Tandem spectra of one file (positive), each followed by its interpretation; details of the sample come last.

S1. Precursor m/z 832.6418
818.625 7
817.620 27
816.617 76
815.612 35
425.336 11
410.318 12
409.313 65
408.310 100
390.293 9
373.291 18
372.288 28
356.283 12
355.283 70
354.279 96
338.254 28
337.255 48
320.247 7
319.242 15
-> Tentative composition C48H86N3O8+. Another ion of the same compound would help confirm this. Estimated probability 0.88. It comes off at 867 s.
Fragment ions: 319.242 C24H31+ | 354.279 C24H36NO+ | 355.283 C21H39O4+ | 408.310 C24H42NO4+ | 409.313 C21H45O7+ | 815.612 C48H83N2O8+ loss of NH3

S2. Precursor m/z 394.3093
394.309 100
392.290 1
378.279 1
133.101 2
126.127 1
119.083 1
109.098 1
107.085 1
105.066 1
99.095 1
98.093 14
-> C27H40NO+; most likely C27H39NO as [M+H]+. No structure assigned. It comes off at 903 s.

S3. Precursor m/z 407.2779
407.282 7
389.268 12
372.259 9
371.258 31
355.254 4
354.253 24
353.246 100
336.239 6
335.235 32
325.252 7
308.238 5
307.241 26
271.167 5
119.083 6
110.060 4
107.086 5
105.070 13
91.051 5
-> [M+H]+ of C24H38O5; best candidate, uncertain: 3-alpha-7-beta-12-keto, CC(CCC(=O)O)C1CCC2C3C(O)CC4CC(O)CCC4(C)C3CC(=O)C12C. Class: Steroids and steroid derivatives. Estimated probability 0.52. It comes off at 910 s.
Fragment ions: 105.070 C8H9+ | 107.086 C8H11+ | 307.241 C23H31+ | 325.252 C23H33O+ loss of CH6O4 | 335.235 C24H31O+ loss of H8O4 | 353.246 C24H33O2+ loss of 3 H2O | 371.258 C24H35O3+ loss of 2 H2O | 389.268 C24H37O4+ loss of H2O
Candidates for C24H38O5 [M+H]+, with the chance of each: 52% 3-alpha-7-beta-12-keto, CC(CCC(=O)O)C1CCC2C3C(O)CC4CC(O)CCC4(C)C3CC(=O)C12C | 4% 3alpha,12beta-Dihydroxy-11-oxo-5beta-cholan-24-oic Acid, CC(CCC(=O)O)C1CCC2C3CCC4CC(O)CCC4(C)C3C(=O)C(O)C12C | 3% 3alpha,9alpha-Dihydroxy-11-oxo-5beta-cholan-24-oic Acid, CC(CCC(=O)O)C1CCC2C3CCC4CC(O)CCC4(C)C3(O)C(=O)CC12C | 3% CC(CCC(=O)O)C1CCC2C3C(O)C(=O)C4CC(O)CCC4(C)C3CCC12C | 38% other

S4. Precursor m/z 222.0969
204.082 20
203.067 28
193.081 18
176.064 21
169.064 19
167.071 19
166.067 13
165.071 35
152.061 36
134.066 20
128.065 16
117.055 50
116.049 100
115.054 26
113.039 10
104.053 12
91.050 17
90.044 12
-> Formula candidates: C12H16NOS+ (55% of fragment height). It comes off at 957 s.

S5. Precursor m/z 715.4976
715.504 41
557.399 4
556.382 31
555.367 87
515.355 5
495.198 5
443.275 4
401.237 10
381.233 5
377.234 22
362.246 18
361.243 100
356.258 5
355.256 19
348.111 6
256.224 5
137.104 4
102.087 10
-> [M+H]+ of C35H66N6O9; a weak lead is CCCCCCCCCC(=O)N(O)CCCCCNC(=O)CCC(=O)N(O)CCCCCNC(=O)CCC(=O)N(O)CCCCCNC(C)=O or something close to it. Class: Fatty Acyls. Estimated probability 0.50. It comes off at 972 s.
Fragment ions: 256.224 C15H30NO2+ | 556.382 C30H54NO8+
Candidates for C35H66N6O9 [M+H]+, with the chance of each: 40% CCCCCCCCCC(=O)N(O)CCCCCNC(=O)CCC(=O)N(O)CCCCCNC(=O)CCC(=O)N(O)CCCCCNC(C)=O | 60% other

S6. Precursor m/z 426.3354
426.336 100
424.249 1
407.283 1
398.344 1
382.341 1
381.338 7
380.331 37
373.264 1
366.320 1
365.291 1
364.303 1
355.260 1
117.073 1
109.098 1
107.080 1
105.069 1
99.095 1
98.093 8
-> Tentative composition C28H44NO2+. Estimated probability 0.89. It comes off at 976 s.
Fragment ions: 380.331 C27H42N+ loss of CH2O2 | 426.336 C28H44NO2+ precursor

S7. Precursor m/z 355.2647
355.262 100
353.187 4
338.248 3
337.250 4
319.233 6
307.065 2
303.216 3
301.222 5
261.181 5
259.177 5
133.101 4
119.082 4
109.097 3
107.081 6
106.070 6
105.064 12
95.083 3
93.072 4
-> Mass differences fit H2O to 337.250. By mass alone: 105.064 C3H9N2O2+. It comes off at 986 s.

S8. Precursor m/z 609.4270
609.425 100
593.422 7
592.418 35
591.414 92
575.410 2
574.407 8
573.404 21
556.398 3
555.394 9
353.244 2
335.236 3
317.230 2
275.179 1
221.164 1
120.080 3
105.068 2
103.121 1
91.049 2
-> Mass differences fit H2O to 591.414, 2 H2O to 573.404. Formula candidates: C37H57N2O5+ (97% of fragment height). It comes off at 995 s.

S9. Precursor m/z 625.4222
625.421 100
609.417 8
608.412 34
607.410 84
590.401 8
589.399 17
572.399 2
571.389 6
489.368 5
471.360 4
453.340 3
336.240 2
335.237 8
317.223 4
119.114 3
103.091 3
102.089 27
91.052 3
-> Mass differences fit H2O to 607.410, 2 H2O to 589.399. Formula candidates: C37H57N2O6+ (94% of fragment height). It comes off at 1007 s.

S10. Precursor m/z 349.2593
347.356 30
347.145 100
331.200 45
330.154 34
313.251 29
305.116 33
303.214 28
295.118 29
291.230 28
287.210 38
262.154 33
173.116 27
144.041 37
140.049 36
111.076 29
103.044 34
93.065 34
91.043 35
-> Tentative composition C18H37O6+. This scan alone may not settle the call. Much of the strong signal is not assigned to this ion. It comes off at 1042 s.

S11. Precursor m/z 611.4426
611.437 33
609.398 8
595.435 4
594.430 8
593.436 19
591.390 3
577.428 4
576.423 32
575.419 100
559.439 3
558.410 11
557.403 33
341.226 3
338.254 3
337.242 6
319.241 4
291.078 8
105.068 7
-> C37H59N2O5+; most likely C37H58N2O5 as [M+H]+. No structure assigned. Estimated probability 0.87. It comes off at 1060 s.
Fragment ions: 105.068 C8H9+ | 557.403 C37H53N2O2+ loss of 3 H2O | 558.410 C34H56NO5+ loss of C3H3N | 575.419 C37H55N2O3+ loss of 2 H2O | 611.437 C37H59N2O5+ precursor
Candidates for C37H58N2O5 [M+H]+, with the chance of each: 15% CC(CCC(=O)NCCCCCNC(=O)Cc1ccccc1)C1CCC2C3C(O)CC4CC(O)CCC4(C)C3CC(O)C12C (in silico) | 5% Cc1ccc(C(=O)NCCCCCNC(=O)CCC(C)C2CCC3C4C(O)CC5CC(O)CCC5(C)C4CC(O)C23C)cc1 (in silico) | 80% other

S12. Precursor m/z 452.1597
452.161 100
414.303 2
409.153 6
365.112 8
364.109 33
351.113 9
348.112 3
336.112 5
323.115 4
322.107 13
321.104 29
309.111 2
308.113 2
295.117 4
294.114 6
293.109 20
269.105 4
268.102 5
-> C27H22N3O4+; most likely C27H21N3O4 as [M+H]+. No structure assigned. Class: Indoles and derivatives. Estimated probability 0.81. It comes off at 1073 s.
Fragment ions: 269.105 C19H13N2+ | 293.109 C21H13N2+ | 309.111 C19H17O4+ | 321.104 C22H13N2O+ | 323.115 C22H15N2O+ | 336.112 C22H14N3O+ | 348.112 C23H14N3O+ | 351.113 C23H15N2O2+ | 364.109 C23H14N3O2+ loss of C4H8O2 | 409.153 C26H21N2O3+ loss of HNCO | 452.161 C27H22N3O4+ precursor

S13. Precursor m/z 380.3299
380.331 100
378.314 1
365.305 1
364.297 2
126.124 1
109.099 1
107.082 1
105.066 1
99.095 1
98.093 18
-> Tentative composition C27H42N+. This scan alone may not settle the call. It comes off at 1109 s.

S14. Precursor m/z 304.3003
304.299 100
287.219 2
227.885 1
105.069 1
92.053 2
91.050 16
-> Ion formula C21H38N+; adduct and structure open. This scan alone may not settle the call. It comes off at 1121 s.

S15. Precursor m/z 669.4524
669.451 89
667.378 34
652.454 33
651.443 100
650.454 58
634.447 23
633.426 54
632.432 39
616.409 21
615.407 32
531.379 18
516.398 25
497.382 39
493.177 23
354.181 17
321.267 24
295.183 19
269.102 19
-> Mass differences fit H2O to 651.443, 2 H2O to 633.426. It comes off at 1189 s.

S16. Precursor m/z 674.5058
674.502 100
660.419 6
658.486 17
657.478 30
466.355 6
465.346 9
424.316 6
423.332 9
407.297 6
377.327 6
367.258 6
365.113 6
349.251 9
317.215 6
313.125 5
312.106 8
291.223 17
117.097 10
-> Mass differences fit NH3 to 657.478. Formula candidates: C39H68N3O6+ (86% of fragment height); C37H73NO7P+ (86% of fragment height). It comes off at 1212 s.

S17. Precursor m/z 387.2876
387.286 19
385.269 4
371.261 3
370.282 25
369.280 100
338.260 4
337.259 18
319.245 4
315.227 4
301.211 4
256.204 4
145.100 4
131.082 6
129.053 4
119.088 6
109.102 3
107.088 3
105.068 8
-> Tentative composition C25H39O3+. Estimated probability 0.68. It comes off at 1219 s.
Fragment ions: 105.068 C8H9+ | 315.227 C21H31O2+ loss of C4H8O | 369.280 C25H37O2+ loss of H2O | 387.286 C25H39O3+ precursor

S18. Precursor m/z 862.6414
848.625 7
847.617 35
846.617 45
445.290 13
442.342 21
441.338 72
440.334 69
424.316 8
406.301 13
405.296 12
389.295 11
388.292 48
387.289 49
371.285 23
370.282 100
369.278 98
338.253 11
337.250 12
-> [2M+NH4]+ of C25H42O5; a weak lead is Cholic Acid, Methyl Ester, COC(=O)CCC(C)C1CCC2C3C(O)CC4CC(O)CCC4(C)C3CC(O)C12C or something close to it. Class: Steroids and steroid derivatives. Another ion of the same compound would help confirm this. Estimated probability 0.66. It comes off at 1221 s.
Fragment ions: 337.250 C24H33O+ | 338.253 C16H36NO6+ | 369.278 C25H37O2+ | 387.289 C25H39O3+ | 405.296 C25H41O4+ | 848.625 C49H86NO10+ loss of CH2

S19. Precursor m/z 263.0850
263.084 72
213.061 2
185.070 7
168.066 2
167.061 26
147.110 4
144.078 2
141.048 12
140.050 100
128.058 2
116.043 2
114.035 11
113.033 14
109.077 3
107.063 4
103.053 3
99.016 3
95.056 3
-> Formula candidates: C13H15N2O2S+ (79% of fragment height). The first would be C13H14N2O2S as [M+H]+. If C13H15N2O2S+: assigned ions: 185.070 C11H9N2O+, 141.048 C6H9N2S+, 140.050 C10H6N+, 114.035 C5H8NS+, 113.033 C4H5N2O2+. It comes off at 1229 s.

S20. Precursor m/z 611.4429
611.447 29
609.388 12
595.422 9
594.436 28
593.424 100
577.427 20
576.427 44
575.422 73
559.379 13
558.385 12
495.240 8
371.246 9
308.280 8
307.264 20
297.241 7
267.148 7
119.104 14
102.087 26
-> Tentative composition C37H59N2O5+. Estimated probability 0.57. It comes off at 1281 s.
Fragment ions: 267.148 C17H19N2O+ | 297.241 C18H33O3+ | 307.264 C20H35O2+ | 575.422 C37H55N2O3+ loss of 2 H2O | 593.424 C37H57N2O4+ loss of H2O

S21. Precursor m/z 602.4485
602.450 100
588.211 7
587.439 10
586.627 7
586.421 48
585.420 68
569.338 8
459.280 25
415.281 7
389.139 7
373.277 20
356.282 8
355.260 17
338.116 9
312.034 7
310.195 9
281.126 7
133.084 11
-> Mass differences fit NH3 to 585.420. Formula candidates: C35H60N3O5+ (69% of fragment height). It comes off at 1297 s.

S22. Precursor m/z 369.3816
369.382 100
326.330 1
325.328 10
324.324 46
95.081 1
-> [M+H]+ of C23H48N2O; probably Stearamidopropyl dimethylamine, CCCCCCCCCCCCCCCCCC(=O)NCCCN(C)C or a near isomer. Class: Fatty Acyls. Estimated probability 0.80. It comes off at 1313 s.
Fragment ions: 324.324 C21H42NO+ loss of C2H7N | 369.382 C23H49N2O+ precursor
Candidates for C23H48N2O [M+H]+, with the chance of each: 80% Stearamidopropyl dimethylamine, CCCCCCCCCCCCCCCCCC(=O)NCCCN(C)C | 20% other

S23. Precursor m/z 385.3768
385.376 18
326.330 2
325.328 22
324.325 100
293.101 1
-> C23H49N2O2+; most likely C23H48N2O2 as [M+H]+. No structure assigned. Estimated probability 0.72. It comes off at 1314 s.
Fragment ions: 324.325 C21H42NO+ loss of C2H7NO | 385.376 C23H49N2O2+ precursor
Candidates for C23H48N2O2 [M+H]+, with the chance of each: 49% N,N-dimethyl-3-(octadecanoylamino)propan-1-amine oxide, CCCCCCCCCCCCCCCCCC(=O)NCCC[N+](C)(C)[O-] | 51% other

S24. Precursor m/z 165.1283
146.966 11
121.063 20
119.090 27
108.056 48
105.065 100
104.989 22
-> Tentative composition C11H17O+. Much of the strong signal is not assigned to this ion. It comes off at 1325 s.

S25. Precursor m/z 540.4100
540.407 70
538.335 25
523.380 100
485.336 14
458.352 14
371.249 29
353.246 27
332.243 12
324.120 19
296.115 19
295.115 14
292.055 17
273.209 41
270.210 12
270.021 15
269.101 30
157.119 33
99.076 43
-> Mass differences fit NH3 to 523.380. It comes off at 1348 s.

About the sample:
Organism or sample type: Bacillus subtilis
Instrument: micrOTOF-Q II
Insecticidal activity class: A
Extract: ethyl acetate
Method: C18 reverse phase, ESI positive, micrOTOF-Q II
Medium: A1 liquid medium
Material: bacterial culture extract
Dataset: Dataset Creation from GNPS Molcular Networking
Keywords: Marine, Bacteria
